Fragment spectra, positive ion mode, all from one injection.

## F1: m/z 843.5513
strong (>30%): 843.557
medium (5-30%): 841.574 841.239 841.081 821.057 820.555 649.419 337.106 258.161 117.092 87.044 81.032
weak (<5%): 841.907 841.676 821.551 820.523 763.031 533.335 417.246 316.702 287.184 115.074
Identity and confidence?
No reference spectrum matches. No formula scored well. Low-mass fragments fit 87.044 C4H7O2+. Elutes at 9.2 min.

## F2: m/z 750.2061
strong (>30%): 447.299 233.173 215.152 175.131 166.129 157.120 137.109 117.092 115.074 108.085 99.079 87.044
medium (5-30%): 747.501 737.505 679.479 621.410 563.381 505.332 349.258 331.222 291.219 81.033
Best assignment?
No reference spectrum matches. No formula scored well. Low-mass fragments fit 117.092 C6H13O2+, 87.044 C4H7O2+. Elutes at 9.2 min.

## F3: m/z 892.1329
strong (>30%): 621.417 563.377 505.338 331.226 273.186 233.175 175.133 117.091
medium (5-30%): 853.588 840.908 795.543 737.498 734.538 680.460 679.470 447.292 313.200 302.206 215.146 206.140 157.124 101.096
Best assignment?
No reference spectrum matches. No formula scored well. Low-mass fragments fit 117.091 C6H13O2+, 101.096 C6H13O+. Elutes at 9.2 min.

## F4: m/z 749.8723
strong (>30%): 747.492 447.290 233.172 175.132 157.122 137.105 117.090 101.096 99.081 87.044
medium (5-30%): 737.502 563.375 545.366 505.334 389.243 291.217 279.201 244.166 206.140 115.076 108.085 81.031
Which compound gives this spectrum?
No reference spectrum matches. No formula scored well. Low-mass fragments fit 115.076 C6H11O2+, 99.081 C6H11O+, 87.044 C4H7O2+. Elutes at 9.3 min.

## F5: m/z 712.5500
strong (>30%): 712.548 [C44H74NO6+ precursor] 431.296 430.295 [C26H40NO4+] 355.264 [C24H35O2+] 309.259 [C23H33+]
medium (5-30%): 412.285 [C26H38NO3+] 367.149 366.135 356.273 338.254 [C16H36NO6+] 337.256 319.243 [C24H31+] 310.267 [C23H34+•] 310.237 [C18H32NO3+] 245.155 227.143 [C16H19O+] 201.163 [C15H21+] 199.148 [C15H19+] 187.115 185.128 147.118 [C11H15+] 145.102 [C11H13+]
Annotation?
Ion C44H74NO6+, likely [M+H]+ of C44H73NO6; structure open. Likely class: Steroids and steroid derivatives. Elutes at 9.3 min.
Possible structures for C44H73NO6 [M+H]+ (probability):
  CCCCCCCCC=CCCCCCCCC(=O)OC1CCC2(C)C(CCC3C2CC(=O)C2(C)C(C(C)CCC(=O)NCC(=O)O)CCC32)C1 (in silico), p=0.16
  something else, p=0.84

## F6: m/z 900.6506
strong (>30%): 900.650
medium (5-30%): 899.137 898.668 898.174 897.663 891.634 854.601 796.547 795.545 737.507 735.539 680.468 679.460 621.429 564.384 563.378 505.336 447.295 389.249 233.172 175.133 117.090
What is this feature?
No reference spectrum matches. No formula scored well. Elutes at 9.3 min.

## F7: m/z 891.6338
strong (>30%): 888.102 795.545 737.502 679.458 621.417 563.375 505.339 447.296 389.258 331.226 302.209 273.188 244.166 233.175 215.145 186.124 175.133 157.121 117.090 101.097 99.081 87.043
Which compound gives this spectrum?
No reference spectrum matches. No formula scored well. Low-mass fragments fit 101.097 C6H13O+, 99.081 C6H11O+. Elutes at 9.3 min.

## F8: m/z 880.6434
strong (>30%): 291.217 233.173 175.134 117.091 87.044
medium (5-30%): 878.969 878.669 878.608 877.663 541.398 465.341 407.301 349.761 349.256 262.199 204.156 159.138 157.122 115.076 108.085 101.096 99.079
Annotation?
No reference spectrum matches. No formula scored well. Low-mass fragments fit 159.138 C9H19O2+, 157.122 C9H17O2+, 115.076 C6H11O2+, 87.044 C4H7O2+. Elutes at 9.3 min.

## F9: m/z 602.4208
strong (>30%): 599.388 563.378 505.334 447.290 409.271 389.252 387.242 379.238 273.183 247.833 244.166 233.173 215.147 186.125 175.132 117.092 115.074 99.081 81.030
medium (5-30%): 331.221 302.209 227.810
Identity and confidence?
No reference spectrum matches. No formula scored well. Low-mass fragments fit 99.081 C6H11O+. Elutes at 9.3 min.

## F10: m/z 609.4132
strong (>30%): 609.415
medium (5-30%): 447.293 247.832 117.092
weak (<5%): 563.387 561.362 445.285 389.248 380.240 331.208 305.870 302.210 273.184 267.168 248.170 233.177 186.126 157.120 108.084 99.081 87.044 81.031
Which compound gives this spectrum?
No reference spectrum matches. No formula scored well. Low-mass fragments fit 117.092 C6H13O2+, 87.044 C4H7O2+. Elutes at 9.3 min.

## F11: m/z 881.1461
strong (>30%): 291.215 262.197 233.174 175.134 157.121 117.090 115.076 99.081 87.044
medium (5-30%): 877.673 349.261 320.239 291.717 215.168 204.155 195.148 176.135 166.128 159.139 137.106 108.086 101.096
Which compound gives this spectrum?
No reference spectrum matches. No formula scored well. Low-mass fragments fit 159.139 C9H19O2+, 115.076 C6H11O2+, 101.096 C6H13O+, 99.081 C6H11O+, 87.044 C4H7O2+. Elutes at 9.3 min.

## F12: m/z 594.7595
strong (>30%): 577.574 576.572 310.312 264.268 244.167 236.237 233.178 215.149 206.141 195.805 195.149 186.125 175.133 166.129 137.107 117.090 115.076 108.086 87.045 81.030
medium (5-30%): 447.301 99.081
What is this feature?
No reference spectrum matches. No formula scored well. Low-mass fragments fit 137.107 C8H13N2+, 115.076 C6H11O2+, 99.081 C6H11O+. Elutes at 9.3 min.

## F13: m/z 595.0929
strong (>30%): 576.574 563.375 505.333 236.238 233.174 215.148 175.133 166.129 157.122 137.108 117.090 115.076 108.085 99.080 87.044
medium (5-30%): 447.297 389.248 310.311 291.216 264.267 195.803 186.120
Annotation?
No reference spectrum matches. No formula scored well. Low-mass fragments fit 137.108 C8H13N2+, 99.080 C6H11O+, 87.044 C4H7O2+. Elutes at 9.4 min.

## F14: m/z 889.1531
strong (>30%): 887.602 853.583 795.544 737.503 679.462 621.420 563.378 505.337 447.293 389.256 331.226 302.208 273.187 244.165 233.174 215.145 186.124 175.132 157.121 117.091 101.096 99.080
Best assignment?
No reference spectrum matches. No formula scored well. Low-mass fragments fit 99.080 C6H11O+. Elutes at 9.4 min.

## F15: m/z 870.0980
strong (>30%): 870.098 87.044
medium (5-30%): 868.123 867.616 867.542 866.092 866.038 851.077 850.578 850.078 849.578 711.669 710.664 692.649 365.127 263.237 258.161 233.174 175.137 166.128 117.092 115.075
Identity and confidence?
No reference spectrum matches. No formula scored well. Low-mass fragments fit 87.044 C4H7O2+. Elutes at 9.4 min.

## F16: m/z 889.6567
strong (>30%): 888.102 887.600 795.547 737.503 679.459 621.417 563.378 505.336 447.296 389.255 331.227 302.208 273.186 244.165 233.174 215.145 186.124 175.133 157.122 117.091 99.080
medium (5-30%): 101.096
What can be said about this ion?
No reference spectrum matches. No formula scored well. Low-mass fragments fit 101.096 C6H13O+. Elutes at 9.4 min.

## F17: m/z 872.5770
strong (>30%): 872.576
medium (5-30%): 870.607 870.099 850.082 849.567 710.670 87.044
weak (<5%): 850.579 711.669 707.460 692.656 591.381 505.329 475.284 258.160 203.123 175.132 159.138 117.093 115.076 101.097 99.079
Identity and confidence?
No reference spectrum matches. No formula scored well. Low-mass fragments fit 159.138 C9H19O2+, 115.076 C6H11O2+, 101.097 C6H13O+, 87.044 C4H7O2+. Elutes at 9.4 min.

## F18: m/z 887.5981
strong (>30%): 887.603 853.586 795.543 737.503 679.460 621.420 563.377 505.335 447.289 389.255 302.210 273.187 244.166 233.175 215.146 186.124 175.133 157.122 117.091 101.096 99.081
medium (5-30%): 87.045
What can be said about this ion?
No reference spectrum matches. No formula scored well. Low-mass fragments fit 157.122 C9H17O2+, 99.081 C6H11O+, 87.045 C4H7O2+. Elutes at 9.4 min.

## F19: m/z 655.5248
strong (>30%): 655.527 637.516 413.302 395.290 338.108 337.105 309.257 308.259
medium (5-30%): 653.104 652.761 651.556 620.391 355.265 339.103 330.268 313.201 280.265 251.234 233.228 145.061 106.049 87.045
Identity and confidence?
Ion C37H71N2O7+, likely [M+H]+ of C37H70N2O7; structure open. Elutes at 9.4 min.

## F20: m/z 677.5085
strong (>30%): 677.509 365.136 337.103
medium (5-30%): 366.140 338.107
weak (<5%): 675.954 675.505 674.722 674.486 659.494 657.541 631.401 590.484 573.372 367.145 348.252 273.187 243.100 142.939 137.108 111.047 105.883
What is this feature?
Best ion formula, uncertain: C37H70N2NaO7+. Elutes at 9.4 min.

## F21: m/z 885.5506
strong (>30%): 885.552 [C55H73N4O6+ precursor] 737.495 [C52H65O3+] 679.460 621.411 [C46H53O+] 607.256 [C35H35N4O6+] 547.234 [C33H31N4O4+] 505.335 389.252 291.215 233.175 175.134 [C9H19O3+] 157.120 117.090 [C6H13O2+] 115.075 [C6H11O2+] 108.086 99.081 [C6H11O+]
medium (5-30%): 795.540 608.263 [C35H36N4O6+•] 563.373 262.197 101.096 [C6H13O+] 87.043 [C4H7O2+]
What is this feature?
Ion C55H73N4O6+, likely [M+H]+ of C55H72N4O6; structure open. Elutes at 9.4 min.
Possible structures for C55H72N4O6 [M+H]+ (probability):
  C=CC1=C(C)C2=NC1=CC1=NC(=C(CC)C1=CO)C=c1[nH]c3c(c1C)C(=O)C(C(=O)OC)C=3C1=NC(=C2)C(C)C1CCC(=O)OCC=C(C)CCCC(C)CCCC(C)CCCC(C)C, p=0.16
  C=CC1=C(C)C2=NC1=CC1=NC(=CC3=NC4=C(C5=NC(=C2)C(C)C5CCC(=O)OCC=C(C)CCCC(C)CCCC(C)CCCC(C)C)C(O)(C(=O)OC)C(=O)C4=C3C)C(CC)=C1C, p=0.07
  C=CC1=C2C=C3N=C(C=c4[nH]c5c(c4C)C(=O)C(C(=O)OC)C=5C4=NC(=CC(=N2)C1=CO)C(C)C4CCC(=O)OCC=C(C)CCCC(C)CCCC(C)CCCC(C)C)C(CC)=C3C, p=0.03
  something else, p=0.74

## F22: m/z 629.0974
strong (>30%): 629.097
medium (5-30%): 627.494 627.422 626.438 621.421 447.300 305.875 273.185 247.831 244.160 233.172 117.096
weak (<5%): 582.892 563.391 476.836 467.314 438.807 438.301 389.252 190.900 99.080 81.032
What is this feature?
Reads as inorganic or metal-containing ion. A better scan would help confirm this. Elutes at 9.5 min.

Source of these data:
Source: Homo sapiens
Instrument: maXis
Preparation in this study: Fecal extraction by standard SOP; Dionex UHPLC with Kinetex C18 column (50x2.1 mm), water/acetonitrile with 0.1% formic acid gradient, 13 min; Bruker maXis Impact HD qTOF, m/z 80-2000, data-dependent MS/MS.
Run details: material: feces
Title: Danone fermentation study
